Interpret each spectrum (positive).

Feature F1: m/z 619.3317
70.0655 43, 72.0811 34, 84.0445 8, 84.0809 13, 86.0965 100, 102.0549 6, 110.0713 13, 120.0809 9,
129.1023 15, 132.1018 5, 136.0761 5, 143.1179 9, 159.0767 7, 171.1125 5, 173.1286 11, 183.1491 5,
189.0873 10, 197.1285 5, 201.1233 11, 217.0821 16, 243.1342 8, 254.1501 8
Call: Low-mass fragments fit 173.1286 C8H17N2O2+, 159.0767 C6H11N2O3+, 143.1179 C7H15N2O+, 110.0713 C5H8N3+, 102.0549 C4H8NO2+, 86.0965 C5H12N+, 84.0809 C5H10N+, 84.0445 C4H6NO+, 72.0811 C4H10N+, 70.0655 C4H8N+. Possible markers: 86.0965 (leucine or isoleucine immonium), 70.0655 (proline immonium). Retention 2.8 min.

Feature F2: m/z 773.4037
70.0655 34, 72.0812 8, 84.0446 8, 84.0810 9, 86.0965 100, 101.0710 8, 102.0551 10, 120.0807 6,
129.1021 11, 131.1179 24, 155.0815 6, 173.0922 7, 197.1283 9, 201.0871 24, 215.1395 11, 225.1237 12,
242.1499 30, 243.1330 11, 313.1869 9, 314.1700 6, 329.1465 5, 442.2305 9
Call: Low-mass fragments fit 173.0922 C7H13N2O3+, 155.0815 C7H11N2O2+, 131.1179 C6H15N2O+, 102.0551 C4H8NO2+, 101.0710 C4H9N2O+, 86.0965 C5H12N+, 84.0810 C5H10N+, 84.0446 C4H6NO+, 72.0812 C4H10N+, 70.0655 C4H8N+. Possible markers: 86.0965 (leucine or isoleucine immonium), 70.0655 (proline immonium). Retention 2.6 min.

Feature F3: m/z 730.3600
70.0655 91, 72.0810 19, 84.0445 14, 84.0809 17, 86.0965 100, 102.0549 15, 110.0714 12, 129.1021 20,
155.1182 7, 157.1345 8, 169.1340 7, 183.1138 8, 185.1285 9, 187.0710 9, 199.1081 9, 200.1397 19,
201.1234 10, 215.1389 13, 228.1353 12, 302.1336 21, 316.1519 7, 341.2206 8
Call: Best ion formula, uncertain: C43H48N5O6+. Retention 2.5 min.
Peaks: 70.0655: C4H8N+ | 72.0810: C4H10N+ | 84.0445: C4H6NO+ | 84.0809: C5H10N+ | 86.0965: C5H12N+ | 102.0549: C4H8NO2+ | 110.0714: C5H8N3+ | 155.1182: C8H15N2O+ | 157.1345: C8H17N2O+ | 169.1340: C9H17N2O+ | 183.1138: C9H15N2O2+ | 185.1285: C9H17N2O2+ | 187.0710: C7H11N2O4+ | 199.1081: C9H15N2O3+ | 200.1397: C9H18N3O2+ | 201.1234: C9H17N2O3+ | 215.1389: C10H19N2O3+ | 228.1353: C10H18N3O3+ | 302.1336: C12H20N3O6+ | 316.1519: C13H22N3O6+

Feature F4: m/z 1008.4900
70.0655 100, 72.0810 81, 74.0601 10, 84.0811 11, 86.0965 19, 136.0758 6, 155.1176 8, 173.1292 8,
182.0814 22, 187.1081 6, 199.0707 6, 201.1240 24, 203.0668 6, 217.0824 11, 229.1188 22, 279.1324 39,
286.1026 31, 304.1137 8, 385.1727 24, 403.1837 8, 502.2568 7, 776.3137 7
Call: Best ion formula, uncertain: C45H70N9O17+. Retention 2.8 min.
Peaks: 70.0655: C4H8N+ | 72.0810: C4H10N+ | 74.0601: C3H8NO+ | 84.0811: C5H10N+ | 86.0965: C5H12N+ | 136.0758: C8H10NO+ | 155.1176: C8H15N2O+ | 173.1292: C8H17N2O2+ | 182.0814: C9H12NO3+ | 187.1081: C8H15N2O3+ | 199.0707: C8H11N2O4+ | 201.1240: C9H17N2O3+ | 286.1026: C11H16N3O6+ | 304.1137: C11H18N3O7+

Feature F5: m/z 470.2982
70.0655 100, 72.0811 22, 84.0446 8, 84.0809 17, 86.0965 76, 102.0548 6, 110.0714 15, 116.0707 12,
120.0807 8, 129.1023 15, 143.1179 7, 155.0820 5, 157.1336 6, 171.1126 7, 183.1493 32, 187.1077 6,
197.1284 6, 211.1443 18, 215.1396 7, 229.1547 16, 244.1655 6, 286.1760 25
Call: Likely formula C22H39N5O6 ([M+H]+, ion C22H40N5O6+). Class: Polypeptides. This scan alone may not settle the call. Retention 2.8 min.
Peaks: 70.0655: C4H8N+ | 72.0811: C4H10N+ | 84.0446: C4H6NO+ | 84.0809: C5H10N+ | 86.0965: C5H12N+ | 102.0548: C4H8NO2+ | 110.0714: C5H8N3+ | 116.0707: C5H10NO2+ | 143.1179: C7H15N2O+ | 155.0820: C7H11N2O2+ | 157.1336: C8H17N2O+ | 171.1126: C8H15N2O2+ | 183.1493: C10H19N2O+ | 187.1077: C8H15N2O3+ | 197.1284: C10H17N2O2+ | 211.1443: C11H19N2O2+ | 215.1396: C10H19N2O3+ | 229.1547: C11H21N2O3+ | 244.1655: C11H22N3O3+ | 286.1760: C13H24N3O4+

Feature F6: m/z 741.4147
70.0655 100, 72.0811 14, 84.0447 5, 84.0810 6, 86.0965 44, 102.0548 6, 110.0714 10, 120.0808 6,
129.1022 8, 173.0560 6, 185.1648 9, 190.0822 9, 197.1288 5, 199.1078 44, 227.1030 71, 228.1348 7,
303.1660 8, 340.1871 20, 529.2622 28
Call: Likely formula C33H56N8O11 ([M+H]+, ion C33H57N8O11+). Class: Polypeptides. Retention 2.8 min.
Peaks: 70.0655: C4H8N+ | 72.0811: C4H10N+ | 84.0447: C4H6NO+ | 84.0810: C5H10N+ | 86.0965: C5H12N+ | 102.0548: C4H8NO2+ | 110.0714: C5H8N3+ | 173.0560: C6H9N2O4+ | 185.1648: C10H21N2O+ | 190.0822: C6H12N3O4+ | 197.1288: C10H17N2O2+ | 199.1078: C9H15N2O3+ | 227.1030: C10H15N2O4+ | 228.1348: C10H18N3O3+ | 303.1660: C12H23N4O5+ | 529.2622: C22H37N6O9+

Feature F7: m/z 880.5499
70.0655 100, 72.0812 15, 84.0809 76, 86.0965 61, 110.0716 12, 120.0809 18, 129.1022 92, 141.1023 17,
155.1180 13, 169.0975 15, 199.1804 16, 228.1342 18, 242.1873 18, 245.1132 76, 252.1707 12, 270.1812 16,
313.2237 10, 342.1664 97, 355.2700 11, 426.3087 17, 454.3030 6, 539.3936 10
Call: Best ion formula, uncertain: C42H74N9O11+. Retention 2.9 min.
Peaks: 70.0655: C4H8N+ | 72.0812: C4H10N+ | 84.0809: C5H10N+ | 86.0965: C5H12N+ | 110.0716: C5H8N3+ | 141.1023: C7H13N2O+ | 155.1180: C8H15N2O+ | 169.0975: C8H13N2O2+ | 199.1804: C11H23N2O+ | 228.1342: C10H18N3O3+ | 242.1873: C12H24N3O2+ | 245.1132: C10H17N2O5+ | 252.1707: C13H22N3O2+ | 270.1812: C13H24N3O3+ | 313.2237: C15H29N4O3+ | 355.2700: C18H35N4O3+

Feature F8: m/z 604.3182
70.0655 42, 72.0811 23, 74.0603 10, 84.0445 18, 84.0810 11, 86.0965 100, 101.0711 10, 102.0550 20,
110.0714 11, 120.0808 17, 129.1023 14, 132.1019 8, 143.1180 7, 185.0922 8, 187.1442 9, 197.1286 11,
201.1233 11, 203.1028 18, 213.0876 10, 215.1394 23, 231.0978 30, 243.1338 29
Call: Likely formula C26H45N5O11 ([M+H]+, ion C26H46N5O11+). Retention 2.7 min.
Peaks: 70.0655: C4H8N+ | 72.0811: C4H10N+ | 74.0603: C3H8NO+ | 84.0445: C4H6NO+ | 84.0810: C5H10N+ | 86.0965: C5H12N+ | 101.0711: C4H9N2O+ | 102.0550: C4H8NO2+ | 110.0714: C5H8N3+ | 132.1019: C6H14NO2+ | 143.1180: C7H15N2O+ | 185.0922: C8H13N2O3+ | 187.1442: C9H19N2O2+ | 197.1286: C10H17N2O2+ | 201.1233: C9H17N2O3+ | 203.1028: C8H15N2O4+ | 213.0876: C9H13N2O4+ | 215.1394: C10H19N2O3+ | 231.0978: C9H15N2O5+ | 243.1338: C11H19N2O4+

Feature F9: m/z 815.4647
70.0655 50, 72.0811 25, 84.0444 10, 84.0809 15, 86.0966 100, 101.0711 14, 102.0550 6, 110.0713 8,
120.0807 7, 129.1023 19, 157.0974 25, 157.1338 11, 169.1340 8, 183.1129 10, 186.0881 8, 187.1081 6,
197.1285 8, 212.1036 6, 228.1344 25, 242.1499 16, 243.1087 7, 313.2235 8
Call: Low-mass fragments fit 169.1340 C9H17N2O+, 157.1338 C8H17N2O+, 157.0974 C7H13N2O2+, 110.0713 C5H8N3+, 102.0550 C4H8NO2+, 101.0711 C4H9N2O+, 86.0966 C5H12N+, 84.0809 C5H10N+, 84.0444 C4H6NO+, 72.0811 C4H10N+, 70.0655 C4H8N+. Possible markers: 86.0966 (leucine or isoleucine immonium), 84.0809 (lysine or pipecolate immonium), 70.0655 (proline immonium). Retention 2.8 min.

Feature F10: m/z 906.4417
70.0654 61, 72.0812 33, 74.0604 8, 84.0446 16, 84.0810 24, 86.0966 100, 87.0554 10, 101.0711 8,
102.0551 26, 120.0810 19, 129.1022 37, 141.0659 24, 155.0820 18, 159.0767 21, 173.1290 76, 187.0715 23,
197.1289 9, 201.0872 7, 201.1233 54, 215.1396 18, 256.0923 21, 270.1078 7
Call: Likely formula C37H63N9O17 ([M+H]+, ion C37H64N9O17+). Retention 2.7 min.
Peaks: 70.0654: C4H8N+ | 72.0812: C4H10N+ | 74.0604: C3H8NO+ | 84.0446: C4H6NO+ | 84.0810: C5H10N+ | 86.0966: C5H12N+ | 87.0554: C3H7N2O+ | 101.0711: C4H9N2O+ | 102.0551: C4H8NO2+ | 141.0659: C6H9N2O2+ | 155.0820: C7H11N2O2+ | 159.0767: C6H11N2O3+ | 173.1290: C8H17N2O2+ | 187.0715: C7H11N2O4+ | 197.1289: C10H17N2O2+ | 201.0872: C8H13N2O4+ | 201.1233: C9H17N2O3+ | 215.1396: C10H19N2O3+ | 256.0923: C10H14N3O5+ | 270.1078: C11H16N3O5+

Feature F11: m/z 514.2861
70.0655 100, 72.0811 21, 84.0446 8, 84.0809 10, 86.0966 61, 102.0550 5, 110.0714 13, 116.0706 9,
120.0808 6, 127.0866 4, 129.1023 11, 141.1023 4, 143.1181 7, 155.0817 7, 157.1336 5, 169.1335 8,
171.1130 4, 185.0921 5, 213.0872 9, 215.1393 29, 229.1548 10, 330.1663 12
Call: Best ion formula, uncertain: C23H40N5O8+. Retention 2.7 min.
Peaks: 70.0655: C4H8N+ | 72.0811: C4H10N+ | 84.0446: C4H6NO+ | 84.0809: C5H10N+ | 86.0966: C5H12N+ | 102.0550: C4H8NO2+ | 110.0714: C5H8N3+ | 116.0706: C5H10NO2+ | 127.0866: C6H11N2O+ | 141.1023: C7H13N2O+ | 143.1181: C7H15N2O+ | 155.0817: C7H11N2O2+ | 157.1336: C8H17N2O+ | 169.1335: C9H17N2O+ | 171.1130: C8H15N2O2+ | 185.0921: C8H13N2O3+ | 213.0872: C9H13N2O4+ | 215.1393: C10H19N2O3+ | 229.1548: C11H21N2O3+ | 330.1663: C14H24N3O6+

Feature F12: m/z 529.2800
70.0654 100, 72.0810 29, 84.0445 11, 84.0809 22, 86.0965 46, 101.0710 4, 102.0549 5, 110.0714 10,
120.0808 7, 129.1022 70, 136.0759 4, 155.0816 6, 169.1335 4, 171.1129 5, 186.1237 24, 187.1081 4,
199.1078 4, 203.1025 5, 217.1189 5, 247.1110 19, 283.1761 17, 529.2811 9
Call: Best ion formula, uncertain: C23H41N6O6S+. Class: Polypeptides. Retention 2.5 min.
Peaks: 70.0654: C4H8N+ | 72.0810: C4H10N+ | 84.0445: C4H6NO+ | 84.0809: C5H10N+ | 86.0965: C5H12N+ | 101.0710: C4H9N2O+ | 102.0549: C4H8NO2+ | 110.0714: C5H8N3+ | 136.0759: C8H10NO+ | 155.0816: C7H11N2O2+ | 169.1335: C9H17N2O+ | 171.1129: C8H15N2O2+ | 186.1237: C8H16N3O2+ | 187.1081: C8H15N2O3+ | 199.1078: C9H15N2O3+ | 203.1025: C8H15N2O4+ | 283.1761: C13H23N4O3+ | 529.2811: precursor

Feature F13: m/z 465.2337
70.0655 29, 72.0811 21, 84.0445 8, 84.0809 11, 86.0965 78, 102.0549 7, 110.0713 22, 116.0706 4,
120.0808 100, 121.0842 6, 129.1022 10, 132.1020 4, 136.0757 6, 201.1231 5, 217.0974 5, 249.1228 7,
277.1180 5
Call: Likely formula C22H32N4O7 ([M+H]+, ion C22H33N4O7+). Class: Polypeptides. This scan alone may not settle the call. Retention 2.8 min.
Chance of each structure for C22H32N4O7 [M+H]+: CC(C)CC(NC(=O)CN)C(=O)NC(Cc1ccccc1)C(=O)NC(CCC(=O)O)C(=O)O (in silico): 0.13 | CCC(C)C(NC(=O)CN)C(=O)NC(Cc1ccccc1)C(=O)NC(CCC(=O)O)C(=O)O (in silico): 0.03 | other: 0.84
Peaks: 70.0655: C4H8N+ | 72.0811: C4H10N+ | 84.0445: C4H6NO+ | 84.0809: C5H10N+ | 86.0965: C5H12N+ | 102.0549: C4H8NO2+ | 110.0713: C5H8N3+ | 116.0706: C5H10NO2+ | 132.1020: C6H14NO2+ | 136.0757: C8H10NO+ | 201.1231: C9H17N2O3+ | 217.0974: C12H13N2O2+ | 249.1228: C13H17N2O3+ | 277.1180: C14H17N2O4+

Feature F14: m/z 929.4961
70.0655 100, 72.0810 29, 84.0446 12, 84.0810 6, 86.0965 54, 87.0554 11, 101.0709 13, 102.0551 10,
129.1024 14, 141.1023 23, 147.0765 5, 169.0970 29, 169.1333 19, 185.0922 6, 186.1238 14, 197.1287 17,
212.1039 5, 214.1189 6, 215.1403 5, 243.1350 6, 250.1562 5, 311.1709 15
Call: Low-mass fragments fit 141.1023 C7H13N2O+, 102.0551 C4H8NO2+, 101.0709 C4H9N2O+, 87.0554 C3H7N2O+, 86.0965 C5H12N+, 84.0810 C5H10N+, 84.0446 C4H6NO+, 72.0810 C4H10N+, 70.0655 C4H8N+. Possible markers: 86.0965 (leucine or isoleucine immonium), 70.0655 (proline immonium). Retention 2.8 min.

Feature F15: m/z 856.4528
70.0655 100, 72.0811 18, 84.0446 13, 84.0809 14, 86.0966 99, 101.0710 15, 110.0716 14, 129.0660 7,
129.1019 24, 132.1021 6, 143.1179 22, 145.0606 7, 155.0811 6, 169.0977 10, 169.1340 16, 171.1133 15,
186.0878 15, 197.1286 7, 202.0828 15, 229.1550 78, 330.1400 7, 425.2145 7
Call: Likely formula C36H61N11O13 ([M+H]+, ion C36H62N11O13+). Retention 2.7 min.
Peaks: 70.0655: C4H8N+ | 72.0811: C4H10N+ | 84.0446: C4H6NO+ | 84.0809: C5H10N+ | 86.0966: C5H12N+ | 101.0710: C4H9N2O+ | 110.0716: C5H8N3+ | 129.0660: C5H9N2O2+ | 132.1021: C6H14NO2+ | 143.1179: C7H15N2O+ | 145.0606: C5H9N2O3+ | 155.0811: C7H11N2O2+ | 169.0977: C8H13N2O2+ | 169.1340: C9H17N2O+ | 171.1133: C8H15N2O2+ | 186.0878: C7H12N3O3+ | 197.1286: C10H17N2O2+ | 229.1550: C11H21N2O3+

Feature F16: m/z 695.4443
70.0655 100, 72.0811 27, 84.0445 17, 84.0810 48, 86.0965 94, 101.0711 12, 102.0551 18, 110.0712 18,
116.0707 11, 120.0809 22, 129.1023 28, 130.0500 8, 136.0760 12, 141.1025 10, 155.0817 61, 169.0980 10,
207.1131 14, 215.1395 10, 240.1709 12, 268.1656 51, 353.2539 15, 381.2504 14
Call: Likely formula C33H58N8O8 ([M+H]+, ion C33H59N8O8+). Retention 2.8 min.
Peaks: 70.0655: C4H8N+ | 72.0811: C4H10N+ | 84.0445: C4H6NO+ | 84.0810: C5H10N+ | 86.0965: C5H12N+ | 101.0711: C4H9N2O+ | 102.0551: C4H8NO2+ | 110.0712: C5H8N3+ | 116.0707: C5H10NO2+ | 130.0500: C5H8NO3+ | 136.0760: C8H10NO+ | 141.1025: C7H13N2O+ | 155.0817: C7H11N2O2+ | 169.0980: C8H13N2O2+ | 207.1131: C11H15N2O2+ | 215.1395: C10H19N2O3+ | 240.1709: C12H22N3O2+ | 268.1656: C13H22N3O3+

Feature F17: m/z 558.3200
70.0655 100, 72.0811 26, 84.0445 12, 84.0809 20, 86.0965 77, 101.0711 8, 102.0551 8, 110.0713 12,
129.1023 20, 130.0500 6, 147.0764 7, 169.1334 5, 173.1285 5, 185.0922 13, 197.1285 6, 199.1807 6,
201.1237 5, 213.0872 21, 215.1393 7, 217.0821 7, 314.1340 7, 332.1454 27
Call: Low-mass fragments fit 147.0764 C5H11N2O3+, 130.0500 C5H8NO3+, 110.0713 C5H8N3+, 102.0551 C4H8NO2+, 101.0711 C4H9N2O+, 86.0965 C5H12N+, 84.0809 C5H10N+, 84.0445 C4H6NO+, 72.0811 C4H10N+, 70.0655 C4H8N+. Possible markers: 86.0965 (leucine or isoleucine immonium), 84.0809 (lysine or pipecolate immonium), 70.0655 (proline immonium). Retention 2.5 min.

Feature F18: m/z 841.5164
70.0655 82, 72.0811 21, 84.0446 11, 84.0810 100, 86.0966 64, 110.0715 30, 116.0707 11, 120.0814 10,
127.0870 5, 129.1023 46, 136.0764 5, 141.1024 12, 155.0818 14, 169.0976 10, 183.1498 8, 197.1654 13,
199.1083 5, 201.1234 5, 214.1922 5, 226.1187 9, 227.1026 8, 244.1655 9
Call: Best ion formula, uncertain: C38H69N10O11+. Retention 2.8 min.
Peaks: 70.0655: C4H8N+ | 72.0811: C4H10N+ | 84.0446: C4H6NO+ | 84.0810: C5H10N+ | 86.0966: C5H12N+ | 110.0715: C5H8N3+ | 116.0707: C5H10NO2+ | 127.0870: C6H11N2O+ | 136.0764: C8H10NO+ | 141.1024: C7H13N2O+ | 155.0818: C7H11N2O2+ | 169.0976: C8H13N2O2+ | 183.1498: C10H19N2O+ | 197.1654: C11H21N2O+ | 199.1083: C9H15N2O3+ | 201.1234: C9H17N2O3+ | 214.1922: C11H24N3O+ | 226.1187: C10H16N3O3+ | 227.1026: C10H15N2O4+ | 244.1655: C11H22N3O3+

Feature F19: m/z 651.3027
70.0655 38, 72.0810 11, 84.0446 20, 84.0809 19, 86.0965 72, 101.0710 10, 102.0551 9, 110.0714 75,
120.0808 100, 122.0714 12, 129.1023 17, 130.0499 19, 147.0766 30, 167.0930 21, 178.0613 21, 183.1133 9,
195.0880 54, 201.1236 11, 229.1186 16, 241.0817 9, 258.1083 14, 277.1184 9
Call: Low-mass fragments fit 167.0930 C7H11N4O+, 147.0766 C5H11N2O3+, 130.0499 C5H8NO3+, 122.0714 C6H8N3+, 110.0714 C5H8N3+, 102.0551 C4H8NO2+, 101.0710 C4H9N2O+, 86.0965 C5H12N+, 84.0809 C5H10N+, 84.0446 C4H6NO+, 72.0810 C4H10N+, 70.0655 C4H8N+. Possible markers: 110.0714 (histidine immonium), 86.0965 (leucine or isoleucine immonium), 84.0809 (lysine or pipecolate immonium). Retention 2.6 min.

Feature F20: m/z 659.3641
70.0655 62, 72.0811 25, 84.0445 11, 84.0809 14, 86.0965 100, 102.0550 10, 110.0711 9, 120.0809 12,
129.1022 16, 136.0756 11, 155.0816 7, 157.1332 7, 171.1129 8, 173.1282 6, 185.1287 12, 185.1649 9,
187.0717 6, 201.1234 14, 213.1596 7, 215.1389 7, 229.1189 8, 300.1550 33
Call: Best ion formula, uncertain: C29H51N6O11+. This spectrum alone may not be enough to confirm it. Retention 2.8 min.
Peaks: 70.0655: C4H8N+ | 72.0811: C4H10N+ | 84.0445: C4H6NO+ | 84.0809: C5H10N+ | 86.0965: C5H12N+ | 102.0550: C4H8NO2+ | 110.0711: C5H8N3+ | 136.0756: C8H10NO+ | 155.0816: C7H11N2O2+ | 157.1332: C8H17N2O+ | 171.1129: C8H15N2O2+ | 173.1282: C8H17N2O2+ | 185.1287: C9H17N2O2+ | 185.1649: C10H21N2O+ | 187.0717: C7H11N2O4+ | 201.1234: C9H17N2O3+ | 213.1596: C11H21N2O2+ | 215.1389: C10H19N2O3+ | 300.1550: C13H22N3O5+

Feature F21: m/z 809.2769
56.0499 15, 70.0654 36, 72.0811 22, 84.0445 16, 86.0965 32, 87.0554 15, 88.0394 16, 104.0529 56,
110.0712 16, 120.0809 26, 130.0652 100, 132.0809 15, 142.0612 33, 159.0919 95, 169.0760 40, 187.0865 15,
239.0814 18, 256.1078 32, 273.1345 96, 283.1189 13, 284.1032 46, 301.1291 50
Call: Likely CSCCC(NC(=O)C(CC(=O)O)NC(=O)C(CC(=O)O)NC(=O)C(Cc1c[nH]c2ccccc12)NC(=O)C(N)CC(N)=O)C(=O)NC(CCC(=O)O)C(=O)O or a close isomer (C33H44N8O14S, [M+H]+). Class: Polypeptides. Retention 2.7 min.
Chance of each structure for C33H44N8O14S [M+H]+: CSCCC(NC(=O)C(CC(=O)O)NC(=O)C(CC(=O)O)NC(=O)C(Cc1c[nH]c2ccccc12)NC(=O)C(N)CC(N)=O)C(=O)NC(CCC(=O)O)C(=O)O: 0.78 | other: 0.22
Peaks: 56.0499: C3H6N+ | 70.0654: C4H8N+ | 72.0811: C4H10N+ | 84.0445: C4H6NO+ | 86.0965: C5H12N+ | 87.0554: C3H7N2O+ | 88.0394: C3H6NO2+ | 104.0529: C4H10NS+ | 110.0712: C5H8N3+ | 130.0652: C9H8N+ | 132.0809: C9H10N+ | 142.0612: C5H8N3O2+ | 159.0919: C10H11N2+ | 187.0865: C11H11N2O+

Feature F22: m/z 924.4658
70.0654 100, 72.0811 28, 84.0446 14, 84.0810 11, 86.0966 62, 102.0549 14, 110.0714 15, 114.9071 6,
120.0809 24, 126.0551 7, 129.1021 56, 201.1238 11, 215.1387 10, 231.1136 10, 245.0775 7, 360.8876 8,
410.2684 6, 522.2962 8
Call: Low-mass fragments fit 126.0551 C6H8NO2+, 110.0714 C5H8N3+, 102.0549 C4H8NO2+, 86.0966 C5H12N+, 84.0810 C5H10N+, 84.0446 C4H6NO+, 72.0811 C4H10N+, 70.0654 C4H8N+. Possible markers: 86.0966 (leucine or isoleucine immonium), 70.0654 (proline immonium). Retention 2.8 min.

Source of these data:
Source: Mus musculus
Instrument: Q Exactive
Extract: methanol-water (1:1)
Method: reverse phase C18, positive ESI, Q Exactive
Title: ABX 3D Mouse Plates 1-16
